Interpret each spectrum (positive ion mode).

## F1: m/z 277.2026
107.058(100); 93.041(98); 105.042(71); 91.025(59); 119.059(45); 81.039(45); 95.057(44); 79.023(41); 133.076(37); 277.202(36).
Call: Low-mass fragments fit 133.076 C8H9N2+. No formula scored well. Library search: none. Retention 262 s.

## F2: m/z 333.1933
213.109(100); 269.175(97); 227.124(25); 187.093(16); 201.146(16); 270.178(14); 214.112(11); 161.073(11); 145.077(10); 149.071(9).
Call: Mass differences fit CH2O2 + H2O to 269.175. No formula scored well. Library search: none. Retention 267 s.

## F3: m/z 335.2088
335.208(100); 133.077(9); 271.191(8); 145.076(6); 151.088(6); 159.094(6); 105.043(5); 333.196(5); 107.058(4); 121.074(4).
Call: Mass differences fit CH2O2 + H2O to 271.191. Low-mass fragments fit 145.076 C9H9N2+. Tentative formulas, best first: C17H27N4O3+ 0.18. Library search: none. Retention 262 s.

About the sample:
Source given for the study: Several mushrooms species
Instrument: impact HD
Extract: methanol
Setting: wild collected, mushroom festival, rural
Material: mushroom fruiting body tissue
Dataset: Mount Pisgah Mushrooms 2019 Samples
Keywords: Mushrooms, Mount Pisgah
